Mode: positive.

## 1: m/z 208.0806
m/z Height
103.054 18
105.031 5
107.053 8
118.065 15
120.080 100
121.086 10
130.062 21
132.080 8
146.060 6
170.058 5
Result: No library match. Tentative formulas, best first: C11H14NOS+, score 0.42; C7H14NO6+, score 0.10. Eluted at 9.5 min.

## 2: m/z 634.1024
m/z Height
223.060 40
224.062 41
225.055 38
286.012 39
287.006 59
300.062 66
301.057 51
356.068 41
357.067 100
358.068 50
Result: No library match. Tentative formulas, best first: C27H24NO17+, score 0.23. Eluted at 12.5 min.

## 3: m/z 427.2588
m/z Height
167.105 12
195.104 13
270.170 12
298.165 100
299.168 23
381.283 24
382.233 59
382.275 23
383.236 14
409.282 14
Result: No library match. No confident formula. Eluted at 14.3 min.

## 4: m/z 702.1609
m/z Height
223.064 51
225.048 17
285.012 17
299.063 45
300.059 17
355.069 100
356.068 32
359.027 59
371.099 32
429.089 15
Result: Reads as siloxane background ion. Eluted at 12.9 min.

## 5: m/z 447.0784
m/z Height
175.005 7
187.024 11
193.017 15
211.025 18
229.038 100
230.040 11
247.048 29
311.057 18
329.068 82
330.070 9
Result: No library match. No confident formula. Eluted at 9.4 min.

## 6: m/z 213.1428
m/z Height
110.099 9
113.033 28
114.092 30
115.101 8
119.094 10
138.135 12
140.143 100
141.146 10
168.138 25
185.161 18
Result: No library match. No confident formula. Fragments with one fitting formula: 140.143 C9H18N+. Eluted at 9.0 min.

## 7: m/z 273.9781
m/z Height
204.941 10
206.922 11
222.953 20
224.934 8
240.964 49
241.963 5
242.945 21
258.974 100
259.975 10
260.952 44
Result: Reads as inorganic or metal-containing ion. Eluted at 18.0 min.

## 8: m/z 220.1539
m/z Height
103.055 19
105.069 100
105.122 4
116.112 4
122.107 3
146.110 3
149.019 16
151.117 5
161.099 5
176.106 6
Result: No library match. Tentative formulas, best first: C10H22NO4+, score 0.36. Eluted at 10.4 min.

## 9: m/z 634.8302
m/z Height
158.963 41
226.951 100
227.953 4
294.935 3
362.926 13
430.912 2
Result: Reads as inorganic or metal-containing ion. Eluted at 14.2 min.

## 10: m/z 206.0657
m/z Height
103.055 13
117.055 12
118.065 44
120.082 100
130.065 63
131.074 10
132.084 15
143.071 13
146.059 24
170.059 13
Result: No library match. Tentative formulas, best first: C11H12NOS+, score 0.36. Eluted at 9.5 min.

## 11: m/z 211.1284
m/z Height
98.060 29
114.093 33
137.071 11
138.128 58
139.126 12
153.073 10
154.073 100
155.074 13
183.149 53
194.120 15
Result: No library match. No confident formula. Fragments with one fitting formula: 138.128 C9H16N+. Eluted at 8.8 min.

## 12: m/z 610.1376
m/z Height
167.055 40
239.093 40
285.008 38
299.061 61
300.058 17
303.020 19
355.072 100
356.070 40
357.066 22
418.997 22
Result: Reads as siloxane background ion. Eluted at 12.2 min.

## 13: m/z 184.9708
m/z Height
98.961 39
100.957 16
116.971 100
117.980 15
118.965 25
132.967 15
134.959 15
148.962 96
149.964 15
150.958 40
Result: Reads as inorganic or metal-containing ion. Eluted at 14.4 min.

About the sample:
Source given for the study: Colostethus panamansis
Mass spectrometer: maXis
Sample: setting: dorsal skin; extract: ethyl acetate; medium: R2A broth
Project: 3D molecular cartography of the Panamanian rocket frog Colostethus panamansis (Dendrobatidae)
